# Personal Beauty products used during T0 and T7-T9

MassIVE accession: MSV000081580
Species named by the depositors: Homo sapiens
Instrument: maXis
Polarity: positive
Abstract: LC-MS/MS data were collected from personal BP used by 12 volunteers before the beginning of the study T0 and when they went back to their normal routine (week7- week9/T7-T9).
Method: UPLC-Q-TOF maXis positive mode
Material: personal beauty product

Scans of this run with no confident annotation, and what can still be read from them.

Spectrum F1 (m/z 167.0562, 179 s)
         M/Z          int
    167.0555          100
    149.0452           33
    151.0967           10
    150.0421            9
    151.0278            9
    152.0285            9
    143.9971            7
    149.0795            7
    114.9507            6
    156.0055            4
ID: Precursor loses H2O to 149.0452. Tentative formulas, best first: C6H7N4O2+ 0.20. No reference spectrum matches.

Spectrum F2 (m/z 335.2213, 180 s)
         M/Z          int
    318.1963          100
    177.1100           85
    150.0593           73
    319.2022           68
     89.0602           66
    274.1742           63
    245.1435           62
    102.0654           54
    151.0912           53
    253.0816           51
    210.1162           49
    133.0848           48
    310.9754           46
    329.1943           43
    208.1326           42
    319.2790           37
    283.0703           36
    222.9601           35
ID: Tentative composition C20H31O4+. This spectrum alone may not be enough to confirm it. Much of the strong signal is not assigned to this ion.

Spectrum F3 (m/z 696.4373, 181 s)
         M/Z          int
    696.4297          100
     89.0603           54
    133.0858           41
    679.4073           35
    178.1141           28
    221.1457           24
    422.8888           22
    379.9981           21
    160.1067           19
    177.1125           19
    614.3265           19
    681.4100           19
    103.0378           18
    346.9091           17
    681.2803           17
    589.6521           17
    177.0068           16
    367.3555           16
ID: Precursor loses NH3 to 679.4073. By mass alone: 160.1067 C6H14N3O2+, 103.0378 C4H7O3+, 89.0603 C4H9O2+. No formula scored well. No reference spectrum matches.

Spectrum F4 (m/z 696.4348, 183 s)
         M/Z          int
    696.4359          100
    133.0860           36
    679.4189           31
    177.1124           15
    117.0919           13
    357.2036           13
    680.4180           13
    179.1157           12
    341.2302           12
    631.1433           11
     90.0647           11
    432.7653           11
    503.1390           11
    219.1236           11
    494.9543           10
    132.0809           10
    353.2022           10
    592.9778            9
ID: Tentative composition C30H66NO16+. A better scan would help confirm this.

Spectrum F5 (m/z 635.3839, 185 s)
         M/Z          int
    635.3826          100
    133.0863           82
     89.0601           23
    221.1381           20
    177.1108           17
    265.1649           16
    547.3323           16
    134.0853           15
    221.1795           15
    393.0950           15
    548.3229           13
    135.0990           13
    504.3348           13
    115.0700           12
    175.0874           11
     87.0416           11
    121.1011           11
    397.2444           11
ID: Assigned ions: 221.1381 C10H21O5+, 177.1108 C8H17O4+, 133.0863 C6H13O3+, 89.0601 C4H9O2+. Likely HO-PEG14-OH, OCCOCCOCCOCCOCCOCCOCCOCCOCCOCCOCCOCCOCCOCCO (C28H58O15, [M+H]+). Likely class: Organooxygen compounds. (p = 0.83).
Structure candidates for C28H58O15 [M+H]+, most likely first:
- HO-PEG14-OH, OCCOCCOCCOCCOCCOCCOCCOCCOCCOCCOCCOCCOCCOCCO, p=0.83
- something else, p=0.17

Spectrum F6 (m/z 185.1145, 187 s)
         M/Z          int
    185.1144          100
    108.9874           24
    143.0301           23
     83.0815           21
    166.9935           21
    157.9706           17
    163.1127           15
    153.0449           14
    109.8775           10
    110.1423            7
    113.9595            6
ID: Tentative composition C8H18NaO3+. Another ion of the same compound would help confirm this. Much of the strong signal is not assigned to this ion.

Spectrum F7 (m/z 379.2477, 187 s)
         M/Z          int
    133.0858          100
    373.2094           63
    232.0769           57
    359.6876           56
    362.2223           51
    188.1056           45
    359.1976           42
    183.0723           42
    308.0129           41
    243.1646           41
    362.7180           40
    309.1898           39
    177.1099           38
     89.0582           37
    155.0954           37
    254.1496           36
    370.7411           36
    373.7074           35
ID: Precursor loses NH3 to 362.2223. By mass alone: 89.0582 C4H9O2+. No formula scored well. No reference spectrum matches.

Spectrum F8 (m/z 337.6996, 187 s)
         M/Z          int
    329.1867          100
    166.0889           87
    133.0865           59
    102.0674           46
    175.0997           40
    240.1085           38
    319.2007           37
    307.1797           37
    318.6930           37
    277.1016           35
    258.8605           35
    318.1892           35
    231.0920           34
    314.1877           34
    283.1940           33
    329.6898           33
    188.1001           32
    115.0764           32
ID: By mass alone: 115.0764 C6H11O2+. No formula scored well. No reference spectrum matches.

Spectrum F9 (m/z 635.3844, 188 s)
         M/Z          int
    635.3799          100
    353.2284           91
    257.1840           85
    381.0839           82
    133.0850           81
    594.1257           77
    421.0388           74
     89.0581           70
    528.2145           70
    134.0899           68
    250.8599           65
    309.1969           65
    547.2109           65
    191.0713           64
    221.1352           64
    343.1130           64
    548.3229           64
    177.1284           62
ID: Peaks explained: 381.0839 C10H21O15+, 191.0713 C11H11O3+, 177.1284 C12H17O+, 133.0850 C6H13O3+. Tentative composition C28H59O15+. Much of the strong signal is not assigned to this ion.

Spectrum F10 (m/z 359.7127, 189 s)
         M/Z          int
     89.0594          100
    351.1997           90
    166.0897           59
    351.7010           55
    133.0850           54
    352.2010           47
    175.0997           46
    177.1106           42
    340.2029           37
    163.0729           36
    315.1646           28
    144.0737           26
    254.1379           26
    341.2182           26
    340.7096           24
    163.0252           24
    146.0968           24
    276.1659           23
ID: By mass alone: 146.0968 C10H12N+, 89.0594 C4H9O2+. No formula scored well. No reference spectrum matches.

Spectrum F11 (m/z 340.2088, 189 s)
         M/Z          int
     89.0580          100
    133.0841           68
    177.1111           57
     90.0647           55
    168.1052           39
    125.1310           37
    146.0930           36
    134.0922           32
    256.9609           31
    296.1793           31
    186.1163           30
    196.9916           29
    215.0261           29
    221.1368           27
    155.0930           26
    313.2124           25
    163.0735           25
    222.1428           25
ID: By mass alone: 125.1310 C9H17+. No formula scored well. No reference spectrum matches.

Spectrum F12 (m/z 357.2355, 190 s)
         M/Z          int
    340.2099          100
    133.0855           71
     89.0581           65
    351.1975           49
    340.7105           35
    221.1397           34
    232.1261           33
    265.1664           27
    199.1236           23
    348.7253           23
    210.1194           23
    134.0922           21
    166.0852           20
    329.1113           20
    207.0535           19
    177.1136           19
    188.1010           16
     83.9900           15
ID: Precursor loses NH3 to 340.2099. No formula scored well. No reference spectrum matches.

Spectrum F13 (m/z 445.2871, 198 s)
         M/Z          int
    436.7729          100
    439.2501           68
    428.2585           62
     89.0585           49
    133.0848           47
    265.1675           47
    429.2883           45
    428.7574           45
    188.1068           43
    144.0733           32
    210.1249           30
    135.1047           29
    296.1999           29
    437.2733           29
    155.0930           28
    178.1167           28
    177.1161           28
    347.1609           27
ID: Precursor loses NH3 to 428.2585. By mass alone: 89.0585 C4H9O2+. No formula scored well. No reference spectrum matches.

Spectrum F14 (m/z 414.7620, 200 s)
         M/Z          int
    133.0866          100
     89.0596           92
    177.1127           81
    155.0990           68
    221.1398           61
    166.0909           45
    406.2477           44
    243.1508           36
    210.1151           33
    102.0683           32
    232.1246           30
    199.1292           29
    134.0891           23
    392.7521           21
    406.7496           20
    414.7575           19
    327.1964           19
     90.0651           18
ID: By mass alone: 89.0596 C4H9O2+. No formula scored well. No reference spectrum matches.

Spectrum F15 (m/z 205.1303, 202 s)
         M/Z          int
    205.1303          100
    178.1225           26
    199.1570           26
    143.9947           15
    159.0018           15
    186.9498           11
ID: Tentative composition C10H18N2NaO+. A better scan would help confirm this.

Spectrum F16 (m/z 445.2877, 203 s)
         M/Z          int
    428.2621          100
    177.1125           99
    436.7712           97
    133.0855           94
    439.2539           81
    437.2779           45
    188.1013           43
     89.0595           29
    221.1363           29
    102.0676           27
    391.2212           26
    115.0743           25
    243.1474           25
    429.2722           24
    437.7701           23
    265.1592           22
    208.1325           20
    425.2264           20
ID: Precursor loses NH3 to 428.2621. By mass alone: 89.0595 C4H9O2+. No formula scored well. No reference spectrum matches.

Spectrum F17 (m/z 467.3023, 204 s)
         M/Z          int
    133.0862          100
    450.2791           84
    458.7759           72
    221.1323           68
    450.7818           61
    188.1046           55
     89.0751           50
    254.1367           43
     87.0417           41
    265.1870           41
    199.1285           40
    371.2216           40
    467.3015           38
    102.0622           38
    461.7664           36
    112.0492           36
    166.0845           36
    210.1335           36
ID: By mass alone: 112.0492 C4H6N3O+. No formula scored well. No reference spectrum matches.

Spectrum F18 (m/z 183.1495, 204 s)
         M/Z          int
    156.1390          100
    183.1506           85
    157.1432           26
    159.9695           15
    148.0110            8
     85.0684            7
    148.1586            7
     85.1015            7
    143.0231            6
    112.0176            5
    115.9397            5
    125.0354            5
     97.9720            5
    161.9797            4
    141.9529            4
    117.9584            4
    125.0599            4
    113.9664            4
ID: Precursor loses HCN to 156.1390. C10H19N2O+; most likely C10H18N2O as [M+H]+. No structure assigned. A better scan would help confirm this. (p = 0.91)

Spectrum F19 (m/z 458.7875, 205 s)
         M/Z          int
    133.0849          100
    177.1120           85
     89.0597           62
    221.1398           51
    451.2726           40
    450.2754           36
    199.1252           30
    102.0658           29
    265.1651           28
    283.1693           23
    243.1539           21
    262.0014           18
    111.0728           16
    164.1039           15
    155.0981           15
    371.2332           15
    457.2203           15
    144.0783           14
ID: By mass alone: 89.0597 C4H9O2+. No formula scored well. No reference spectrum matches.

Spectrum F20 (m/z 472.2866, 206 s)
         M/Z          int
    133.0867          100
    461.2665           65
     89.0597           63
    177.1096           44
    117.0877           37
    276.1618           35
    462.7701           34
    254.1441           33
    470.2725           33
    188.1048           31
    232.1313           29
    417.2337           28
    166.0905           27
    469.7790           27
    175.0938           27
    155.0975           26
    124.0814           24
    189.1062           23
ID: By mass alone: 89.0597 C4H9O2+. No formula scored well. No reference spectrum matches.

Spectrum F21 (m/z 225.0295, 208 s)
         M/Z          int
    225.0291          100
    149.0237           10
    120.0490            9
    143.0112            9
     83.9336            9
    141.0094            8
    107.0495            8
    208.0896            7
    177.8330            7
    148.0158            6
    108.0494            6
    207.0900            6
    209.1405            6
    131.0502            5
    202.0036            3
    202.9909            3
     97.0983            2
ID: Composition C9H11ClNaO3+; not identified further. Another ion of the same compound would help confirm this.

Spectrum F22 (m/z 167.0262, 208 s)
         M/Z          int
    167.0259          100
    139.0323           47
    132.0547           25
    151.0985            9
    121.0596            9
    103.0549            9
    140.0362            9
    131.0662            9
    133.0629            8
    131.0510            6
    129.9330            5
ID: Tentative composition C9H8ClO+.

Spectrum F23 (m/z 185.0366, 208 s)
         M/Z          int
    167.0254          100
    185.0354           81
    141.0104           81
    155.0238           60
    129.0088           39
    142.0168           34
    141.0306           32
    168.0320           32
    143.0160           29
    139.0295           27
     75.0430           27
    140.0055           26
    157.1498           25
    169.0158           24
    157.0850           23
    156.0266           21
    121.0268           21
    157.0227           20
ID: Precursor loses H2O to 167.0254. Peaks explained: 167.0254 C9H8ClO+, 141.0104 C7H6ClO+, 129.0088 C6H6ClO+. Tentative composition C9H10ClO2+. (p = 0.79).
Structure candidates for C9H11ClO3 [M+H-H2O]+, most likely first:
- chlorphenesin, OCC(O)COc1ccc(Cl)cc1, p=0.21
- something else, p=0.79

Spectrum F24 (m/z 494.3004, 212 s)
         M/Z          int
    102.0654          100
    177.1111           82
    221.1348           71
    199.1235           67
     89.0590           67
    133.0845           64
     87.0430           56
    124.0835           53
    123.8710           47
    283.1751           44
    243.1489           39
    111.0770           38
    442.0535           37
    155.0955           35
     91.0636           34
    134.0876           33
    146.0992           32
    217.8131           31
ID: By mass alone: 89.0590 C4H9O2+, 87.0430 C4H7O2+. No formula scored well. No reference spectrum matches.

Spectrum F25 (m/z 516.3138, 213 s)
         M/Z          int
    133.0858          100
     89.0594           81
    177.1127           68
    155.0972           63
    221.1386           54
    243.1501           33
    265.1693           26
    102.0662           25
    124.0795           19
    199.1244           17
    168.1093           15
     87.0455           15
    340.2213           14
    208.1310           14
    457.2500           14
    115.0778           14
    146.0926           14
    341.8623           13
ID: By mass alone: 89.0594 C4H9O2+. No formula scored well. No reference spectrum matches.
